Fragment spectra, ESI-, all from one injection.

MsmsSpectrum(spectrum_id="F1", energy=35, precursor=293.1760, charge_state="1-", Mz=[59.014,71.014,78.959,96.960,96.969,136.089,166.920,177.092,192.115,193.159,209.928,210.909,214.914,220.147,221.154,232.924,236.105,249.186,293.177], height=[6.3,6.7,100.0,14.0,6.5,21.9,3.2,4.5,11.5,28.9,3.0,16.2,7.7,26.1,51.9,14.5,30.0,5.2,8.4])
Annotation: Ion C17H25O4-, likely [M-H]- of C17H26O4; structure open. The spectrum may be mixed. Eluted at 14.9 min.
Assigned peaks: 59.014 = C2H3O2- | 71.014 = C3H3O2- | 136.089 = C9H12O-• | 177.092 = C11H13O2- | 192.115 = C12H16O2-• | 193.159 = C13H21O- | 220.147 = C14H20O2-• | 221.154 = C14H21O2- (C3H4O2 lost) | 236.105 = C13H16O4-• | 249.186 = C16H25O2- (CO2 lost) | 293.177 = C17H25O4- precursor
Chance of each structure for C17H26O4 [M-H]-: CC(C)(C)C1=CC(O)(CCC(=O)O)C=C(C(C)(C)C)C1=O (0.27) | 2-(3,5-ditert-butyl-4-hydroxyphenoxy)propanoic acid, CC(Oc1cc(C(C)(C)C)c(O)c(C(C)(C)C)c1)C(=O)O (0.03) | other (0.70)

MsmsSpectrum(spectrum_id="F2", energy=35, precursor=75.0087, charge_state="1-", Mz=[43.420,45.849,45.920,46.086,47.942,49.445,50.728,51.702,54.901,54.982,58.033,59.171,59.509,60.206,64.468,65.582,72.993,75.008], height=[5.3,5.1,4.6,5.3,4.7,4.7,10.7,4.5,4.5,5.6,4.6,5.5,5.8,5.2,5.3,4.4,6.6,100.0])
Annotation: The ion is C2H3O3-. Eluted at 14.9 min.

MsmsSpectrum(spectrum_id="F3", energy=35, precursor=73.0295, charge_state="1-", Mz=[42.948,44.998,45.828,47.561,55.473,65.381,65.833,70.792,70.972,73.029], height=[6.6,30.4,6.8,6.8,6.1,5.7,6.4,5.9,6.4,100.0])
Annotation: The ion is C3H5O2-. Possibly formed in the source. Eluted at 15.0 min.

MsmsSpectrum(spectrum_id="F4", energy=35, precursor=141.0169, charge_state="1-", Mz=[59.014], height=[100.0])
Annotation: Reads as salt cluster ion (C4H6O4Na-). Eluted at 14.9 min.

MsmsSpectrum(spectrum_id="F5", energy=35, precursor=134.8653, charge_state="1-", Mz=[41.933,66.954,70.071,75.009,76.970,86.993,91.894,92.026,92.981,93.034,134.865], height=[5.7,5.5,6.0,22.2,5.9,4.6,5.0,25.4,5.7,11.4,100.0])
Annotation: No annotation. Eluted at 14.9 min.

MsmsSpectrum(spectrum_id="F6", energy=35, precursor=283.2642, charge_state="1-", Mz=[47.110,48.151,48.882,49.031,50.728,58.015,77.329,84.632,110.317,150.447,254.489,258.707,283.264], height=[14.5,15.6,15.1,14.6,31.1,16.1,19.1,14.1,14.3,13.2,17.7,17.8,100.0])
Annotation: The ion is C18H35O2-. A better scan would help confirm this. Much of the strong signal is not assigned to this ion. Eluted at 15.0 min.

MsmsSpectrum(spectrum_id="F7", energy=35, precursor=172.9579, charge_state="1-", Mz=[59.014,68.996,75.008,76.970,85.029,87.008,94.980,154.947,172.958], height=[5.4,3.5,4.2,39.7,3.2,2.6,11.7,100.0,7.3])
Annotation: Likely inorganic or metal-containing ion. Eluted at 14.9 min.

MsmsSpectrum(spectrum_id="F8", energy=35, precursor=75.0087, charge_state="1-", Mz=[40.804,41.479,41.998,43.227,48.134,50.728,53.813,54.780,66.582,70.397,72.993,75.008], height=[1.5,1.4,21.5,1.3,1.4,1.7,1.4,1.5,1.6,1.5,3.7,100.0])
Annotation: The ion is C2H3O3-. Eluted at 15.0 min.

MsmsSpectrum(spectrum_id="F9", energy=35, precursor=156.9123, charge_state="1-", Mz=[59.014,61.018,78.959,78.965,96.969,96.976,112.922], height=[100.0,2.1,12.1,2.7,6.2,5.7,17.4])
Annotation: Unassigned. The spectrum may be mixed. Eluted at 14.9 min.

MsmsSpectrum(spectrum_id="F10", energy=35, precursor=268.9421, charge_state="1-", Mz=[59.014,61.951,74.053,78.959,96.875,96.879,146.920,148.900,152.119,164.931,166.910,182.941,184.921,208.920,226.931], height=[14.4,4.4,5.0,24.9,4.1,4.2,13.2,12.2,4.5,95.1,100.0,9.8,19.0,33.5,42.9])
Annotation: Likely inorganic or metal-containing ion. Eluted at 15.0 min.

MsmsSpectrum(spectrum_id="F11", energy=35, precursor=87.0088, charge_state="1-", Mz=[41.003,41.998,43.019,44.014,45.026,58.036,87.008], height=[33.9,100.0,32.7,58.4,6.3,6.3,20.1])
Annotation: The ion is C3H3O3-. Much of the strong signal is not assigned to this ion. Eluted at 15.0 min.

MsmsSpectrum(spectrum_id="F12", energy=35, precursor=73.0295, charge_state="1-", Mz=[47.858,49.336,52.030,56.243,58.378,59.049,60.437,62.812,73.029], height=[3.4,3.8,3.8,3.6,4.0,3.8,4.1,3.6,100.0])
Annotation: The ion is C3H5O2-. A better scan would help confirm this. Eluted at 14.9 min.

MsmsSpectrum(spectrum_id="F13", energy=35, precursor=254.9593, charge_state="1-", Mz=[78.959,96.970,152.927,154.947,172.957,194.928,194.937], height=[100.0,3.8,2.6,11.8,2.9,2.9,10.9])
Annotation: Likely inorganic or metal-containing ion. The spectrum may be mixed. Eluted at 15.0 min.

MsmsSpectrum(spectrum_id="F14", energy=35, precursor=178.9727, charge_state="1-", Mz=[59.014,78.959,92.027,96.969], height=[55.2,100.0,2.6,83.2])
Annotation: Reads as salt cluster ion (C2H5O6PNa-). Eluted at 15.0 min.

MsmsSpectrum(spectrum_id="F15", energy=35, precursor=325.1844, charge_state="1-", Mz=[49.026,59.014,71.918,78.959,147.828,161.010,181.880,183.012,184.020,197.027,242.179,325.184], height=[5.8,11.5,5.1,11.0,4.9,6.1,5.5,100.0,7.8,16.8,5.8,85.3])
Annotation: Tentatively 4-dodecan-6-ylbenzenesulfonic acid, CCCCCCC(CCCCC)c1ccc(S(=O)(=O)O)cc1 or a related isomer (C18H30O3S, [M-H]-). Likely class: Benzene and substituted derivatives. Eluted at 15.0 min.
Assigned peaks: 59.014 = C2H3O2- | 183.012 = C8H7O3S- | 197.027 = C9H9O3S- | 325.184 = C18H29O3S- precursor
Chance of each structure for C18H30O3S [M-H]-: 4-dodecan-3-ylbenzenesulfonic acid, CCCCCCCCCC(CC)c1ccc(S(=O)(=O)O)cc1 (0.30) | 4-dodecan-2-ylbenzenesulfonic acid, CCCCCCCCCCC(C)c1ccc(S(=O)(=O)O)cc1 (0.09) | 4-dodecan-6-ylbenzenesulfonic acid, CCCCCCC(CCCCC)c1ccc(S(=O)(=O)O)cc1 (0.03) | 4-(4,6,8-trimethylnonan-3-yl)benzenesulfonic acid, CCC(c1ccc(S(=O)(=O)O)cc1)C(C)CC(C)CC(C)C (0.03) | other (0.55)

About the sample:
Source: Homo sapiens
MS platform: Thermo Orbitrap Fusion Lumos Tribrid
Study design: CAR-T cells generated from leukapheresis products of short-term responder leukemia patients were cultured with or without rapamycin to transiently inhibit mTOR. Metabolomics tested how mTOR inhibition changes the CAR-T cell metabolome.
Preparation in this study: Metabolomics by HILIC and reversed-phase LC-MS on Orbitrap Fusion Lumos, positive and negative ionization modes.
Treatment: rapamycin (mTOR inhibitor)
Material: CAR-T cells
Method: HILIC negative mode
Health: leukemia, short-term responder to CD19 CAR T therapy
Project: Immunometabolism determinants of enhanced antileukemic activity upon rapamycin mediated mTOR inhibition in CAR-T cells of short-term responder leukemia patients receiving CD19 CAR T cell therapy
